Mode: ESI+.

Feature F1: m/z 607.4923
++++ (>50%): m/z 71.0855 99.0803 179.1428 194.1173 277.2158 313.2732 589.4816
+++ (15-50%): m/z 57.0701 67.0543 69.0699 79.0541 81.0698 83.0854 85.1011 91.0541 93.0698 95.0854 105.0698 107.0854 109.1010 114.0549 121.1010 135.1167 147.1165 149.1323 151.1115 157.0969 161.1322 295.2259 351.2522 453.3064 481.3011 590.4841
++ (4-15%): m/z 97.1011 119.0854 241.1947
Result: Ion formula probably C37H67O6+. It comes off at 613 s.
Peak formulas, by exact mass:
57.0701 C4H9+
67.0543 C5H7+
69.0699 C5H9+
71.0855 C5H11+
79.0541 C6H7+
81.0698 C6H9+
83.0854 C6H11+
85.1011 C6H13+
91.0541 C7H7+
93.0698 C7H9+
95.0854 C7H11+
97.1011 C7H13+
99.0803 C6H11O+
105.0698 C8H9+
107.0854 C8H11+
109.1010 C8H13+
119.0854 C9H11+
121.1010 C9H13+
135.1167 C10H15+
147.1165 C11H15+
149.1323 C11H17+
151.1115 C10H15O+
161.1322 C12H17+
179.1428 C12H19O+
241.1947 C18H25+
277.2158 C18H29O2+
295.2259 C18H31O3+
313.2732 C19H37O3+
351.2522 C21H35O4+
589.4816 C37H65O5+ (loss of H2O)

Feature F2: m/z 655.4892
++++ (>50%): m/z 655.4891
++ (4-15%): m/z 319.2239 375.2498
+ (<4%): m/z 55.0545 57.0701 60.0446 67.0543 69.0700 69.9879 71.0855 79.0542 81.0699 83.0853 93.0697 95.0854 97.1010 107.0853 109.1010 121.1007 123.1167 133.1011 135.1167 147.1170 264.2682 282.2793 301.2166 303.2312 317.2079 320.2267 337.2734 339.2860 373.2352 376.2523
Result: Ion formula probably C39H68NaO6+. It comes off at 614 s.
Peak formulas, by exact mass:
55.0545 C4H7+
57.0701 C4H9+
67.0543 C5H7+
69.0700 C5H9+
71.0855 C5H11+
79.0542 C6H7+
81.0699 C6H9+
83.0853 C6H11+
93.0697 C7H9+
95.0854 C7H11+
97.1010 C7H13+
107.0853 C8H11+
109.1010 C8H13+
121.1007 C9H13+
123.1167 C9H15+
133.1011 C10H13+
135.1167 C10H15+
147.1170 C11H15+
301.2166 C20H29O2+
303.2312 C20H31O2+
317.2079 C18H30NaO3+
319.2239 C18H32NaO3+
337.2734 C21H37O3+
339.2860 C19H40NaO3+
373.2352 C21H34NaO4+
375.2498 C21H36NaO4+
655.4891 C39H68NaO6+ (precursor)

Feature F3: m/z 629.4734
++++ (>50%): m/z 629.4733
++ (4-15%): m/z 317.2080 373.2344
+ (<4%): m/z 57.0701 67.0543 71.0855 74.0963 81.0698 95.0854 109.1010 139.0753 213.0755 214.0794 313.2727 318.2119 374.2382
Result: Ion formula probably C37H66NaO6+. It comes off at 614 s.
Peak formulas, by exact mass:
57.0701 C4H9+
67.0543 C5H7+
71.0855 C5H11+
81.0698 C6H9+
95.0854 C7H11+
109.1010 C8H13+
139.0753 C8H11O2+
213.0755 C10H13O5+
313.2727 C19H37O3+
317.2080 C18H30NaO3+
373.2344 C21H34NaO4+
629.4733 C37H66NaO6+ (precursor)

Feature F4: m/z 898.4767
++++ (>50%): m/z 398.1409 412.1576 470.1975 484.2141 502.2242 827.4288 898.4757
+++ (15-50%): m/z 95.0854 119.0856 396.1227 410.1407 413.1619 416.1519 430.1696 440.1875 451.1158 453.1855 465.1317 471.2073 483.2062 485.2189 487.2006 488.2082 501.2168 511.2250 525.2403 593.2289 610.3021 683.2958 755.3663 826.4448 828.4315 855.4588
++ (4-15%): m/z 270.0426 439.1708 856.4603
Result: Small ions: 119.0856 C9H11+, 95.0854 C7H11+. Formula: undetermined. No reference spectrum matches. It comes off at 615 s.

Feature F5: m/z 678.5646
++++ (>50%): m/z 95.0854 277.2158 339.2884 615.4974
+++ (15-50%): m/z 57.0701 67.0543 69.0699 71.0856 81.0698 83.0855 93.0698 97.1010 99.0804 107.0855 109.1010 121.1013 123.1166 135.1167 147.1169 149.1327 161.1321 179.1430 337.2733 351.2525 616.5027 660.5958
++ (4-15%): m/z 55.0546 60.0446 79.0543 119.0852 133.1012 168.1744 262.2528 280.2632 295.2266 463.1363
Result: Ion formula probably C41H76NO6+. It comes off at 616 s.
Peak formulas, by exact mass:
55.0546 C4H7+
57.0701 C4H9+
67.0543 C5H7+
69.0699 C5H9+
71.0856 C5H11+
79.0543 C6H7+
81.0698 C6H9+
83.0855 C6H11+
93.0698 C7H9+
95.0854 C7H11+
97.1010 C7H13+
99.0804 C6H11O+
107.0855 C8H11+
109.1010 C8H13+
119.0852 C9H11+
121.1013 C9H13+
123.1166 C9H15+
133.1012 C10H13+
135.1167 C10H15+
147.1169 C11H15+
149.1327 C11H17+
161.1321 C12H17+
168.1744 C11H22N+
179.1430 C12H19O+
262.2528 C18H32N+
277.2158 C18H29O2+
280.2632 C18H34NO+
295.2266 C18H31O3+
337.2733 C21H37O3+
339.2884 C21H39O3+
351.2525 C21H35O4+
615.4974 C39H67O5+ (loss of C2H9NO)

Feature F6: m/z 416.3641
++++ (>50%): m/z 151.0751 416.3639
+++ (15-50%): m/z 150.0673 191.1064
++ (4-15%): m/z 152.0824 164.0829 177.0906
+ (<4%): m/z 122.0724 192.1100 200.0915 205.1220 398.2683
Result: Tentative formulas, best first: C24H51NO2P+ 0.08. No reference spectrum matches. It comes off at 617 s.

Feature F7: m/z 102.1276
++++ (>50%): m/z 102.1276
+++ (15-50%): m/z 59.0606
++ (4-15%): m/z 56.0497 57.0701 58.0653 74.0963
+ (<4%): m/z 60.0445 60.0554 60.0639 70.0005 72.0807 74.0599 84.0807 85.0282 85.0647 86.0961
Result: Ion formula C6H16N+; adduct and structure open. It comes off at 618 s.

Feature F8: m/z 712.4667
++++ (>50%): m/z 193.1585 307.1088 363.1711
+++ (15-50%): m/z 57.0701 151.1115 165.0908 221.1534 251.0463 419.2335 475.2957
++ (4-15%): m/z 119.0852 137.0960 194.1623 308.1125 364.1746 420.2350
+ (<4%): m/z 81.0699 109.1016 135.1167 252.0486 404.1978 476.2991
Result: Small ions: 151.1115 C10H15O+, 137.0960 C9H13O+, 119.0852 C9H11+, 57.0701 C4H9+. Formula: undetermined. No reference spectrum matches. It comes off at 619 s.

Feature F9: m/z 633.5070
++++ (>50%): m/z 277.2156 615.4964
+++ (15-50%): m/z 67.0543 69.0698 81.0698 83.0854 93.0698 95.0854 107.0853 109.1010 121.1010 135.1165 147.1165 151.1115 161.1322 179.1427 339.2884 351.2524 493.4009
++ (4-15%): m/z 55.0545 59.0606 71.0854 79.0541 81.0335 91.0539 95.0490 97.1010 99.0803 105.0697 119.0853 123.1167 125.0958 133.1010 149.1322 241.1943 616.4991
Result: Ion formula probably C39H69O6+. It comes off at 620 s.
Peak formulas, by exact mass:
55.0545 C4H7+
67.0543 C5H7+
69.0698 C5H9+
71.0854 C5H11+
79.0541 C6H7+
81.0335 C5H5O+
81.0698 C6H9+
83.0854 C6H11+
91.0539 C7H7+
93.0698 C7H9+
95.0490 C6H7O+
95.0854 C7H11+
97.1010 C7H13+
99.0803 C6H11O+
105.0697 C8H9+
107.0853 C8H11+
109.1010 C8H13+
119.0853 C9H11+
121.1010 C9H13+
123.1167 C9H15+
125.0958 C8H13O+
133.1010 C10H13+
135.1165 C10H15+
147.1165 C11H15+
149.1322 C11H17+
151.1115 C10H15O+
161.1322 C12H17+
179.1427 C12H19O+
241.1943 C18H25+
277.2156 C18H29O2+
339.2884 C21H39O3+
351.2524 C21H35O4+
615.4964 C39H67O5+ (loss of H2O)

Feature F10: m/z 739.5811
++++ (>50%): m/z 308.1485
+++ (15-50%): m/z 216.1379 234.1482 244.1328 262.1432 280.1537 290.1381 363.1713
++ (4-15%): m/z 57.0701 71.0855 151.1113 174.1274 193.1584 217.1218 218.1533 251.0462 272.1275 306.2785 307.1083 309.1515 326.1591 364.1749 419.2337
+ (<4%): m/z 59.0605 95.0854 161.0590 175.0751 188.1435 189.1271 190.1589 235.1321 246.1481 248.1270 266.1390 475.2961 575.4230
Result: Tentative formulas, best first: C42H79N2O8+ 0.51. Assuming C42H79N2O8+: main product ions: 326.1591 C16H24NO6+, 308.1485 C16H22NO5+, 306.2785 C20H36NO+, 290.1381 C16H20NO4+, 280.1537 C15H22NO4+, 272.1275 C16H18NO3+, 262.1432 C15H20NO3+, 244.1328 C15H18NO2+, 234.1482 C14H20NO2+, 218.1533 C14H20NO+, 217.1218 C14H17O2+, 216.1379 C14H18NO+, 193.1584 C13H21O+, 174.1274 C12H16N+, 151.1113 C10H15O+, 71.0855 C5H11+, 57.0701 C4H9+. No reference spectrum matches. It comes off at 620 s.

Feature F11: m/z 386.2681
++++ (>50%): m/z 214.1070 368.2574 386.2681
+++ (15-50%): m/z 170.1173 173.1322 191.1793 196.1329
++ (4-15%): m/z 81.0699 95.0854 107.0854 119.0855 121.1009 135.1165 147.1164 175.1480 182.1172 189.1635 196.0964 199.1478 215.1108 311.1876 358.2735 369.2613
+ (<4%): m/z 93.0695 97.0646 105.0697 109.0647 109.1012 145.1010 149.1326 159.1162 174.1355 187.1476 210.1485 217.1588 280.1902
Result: Likely formula C24H35NO3 ([M+H]+, ion C24H36NO3+). It comes off at 621 s.
Peak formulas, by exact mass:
81.0699 C6H9+
95.0854 C7H11+
107.0854 C8H11+
119.0855 C9H11+
121.1009 C9H13+
135.1165 C10H15+
147.1164 C11H15+
170.1173 C9H16NO2+
173.1322 C13H17+
175.1480 C13H19+
182.1172 C10H16NO2+
189.1635 C14H21+
191.1793 C14H23+
196.0964 C10H14NO3+
196.1329 C11H18NO2+
199.1478 C15H19+
358.2735 C23H36NO2+ (loss of CO)
368.2574 C24H34NO2+ (loss of H2O)
386.2681 C24H36NO3+ (precursor)

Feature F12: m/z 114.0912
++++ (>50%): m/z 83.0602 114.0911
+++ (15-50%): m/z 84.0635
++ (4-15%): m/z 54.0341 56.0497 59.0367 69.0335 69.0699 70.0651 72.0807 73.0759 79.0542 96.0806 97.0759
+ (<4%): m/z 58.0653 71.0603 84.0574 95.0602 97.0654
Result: Ion formula C6H12NO+; adduct and structure open. It comes off at 621 s.

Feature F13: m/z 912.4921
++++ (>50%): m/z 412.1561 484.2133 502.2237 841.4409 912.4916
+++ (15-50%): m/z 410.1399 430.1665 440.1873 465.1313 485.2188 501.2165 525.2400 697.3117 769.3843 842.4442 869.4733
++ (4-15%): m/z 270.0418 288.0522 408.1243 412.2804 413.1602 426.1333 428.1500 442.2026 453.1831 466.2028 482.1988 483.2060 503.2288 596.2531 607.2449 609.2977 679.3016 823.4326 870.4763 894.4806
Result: Formula: undetermined. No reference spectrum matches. It comes off at 623 s.

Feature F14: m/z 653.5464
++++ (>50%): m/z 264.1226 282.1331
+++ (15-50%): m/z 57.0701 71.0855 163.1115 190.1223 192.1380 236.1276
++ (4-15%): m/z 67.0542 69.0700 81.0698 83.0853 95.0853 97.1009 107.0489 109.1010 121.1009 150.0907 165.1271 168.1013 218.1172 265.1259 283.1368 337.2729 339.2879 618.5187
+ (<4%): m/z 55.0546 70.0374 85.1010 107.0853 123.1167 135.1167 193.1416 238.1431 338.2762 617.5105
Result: Small ions: 165.1271 C11H17O+, 163.1115 C11H15O+, 109.1010 C8H13+, 107.0489 C7H7O+, 95.0853 C7H11+, 81.0698 C6H9+, 71.0855 C5H11+, 69.0700 C5H9+, 67.0542 C5H7+, 57.0701 C4H9+. Tentative formulas, best first: C38H73N2O6+ 0.20. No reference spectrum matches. It comes off at 625 s.

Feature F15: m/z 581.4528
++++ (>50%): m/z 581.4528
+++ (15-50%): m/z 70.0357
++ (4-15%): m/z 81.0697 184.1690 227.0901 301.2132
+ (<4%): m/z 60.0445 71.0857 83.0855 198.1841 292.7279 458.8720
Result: Ion formula probably C36H62NaO4+. This scan alone may not settle the call. It comes off at 625 s.

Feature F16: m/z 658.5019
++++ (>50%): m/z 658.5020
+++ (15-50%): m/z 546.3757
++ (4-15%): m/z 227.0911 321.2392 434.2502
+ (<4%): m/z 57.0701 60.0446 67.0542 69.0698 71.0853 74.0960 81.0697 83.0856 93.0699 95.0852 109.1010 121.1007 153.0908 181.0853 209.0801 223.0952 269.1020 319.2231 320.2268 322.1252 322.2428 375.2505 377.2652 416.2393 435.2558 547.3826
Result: Ion formula C40H68NO6+; adduct and structure open. Another ion of the same compound would help confirm this. It comes off at 625 s.

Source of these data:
Sample origin: Alternaria
MS platform: Q Exactive
Sample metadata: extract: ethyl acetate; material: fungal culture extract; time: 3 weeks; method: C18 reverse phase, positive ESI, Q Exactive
Project: Chemical and Genetic Fungal Diversity
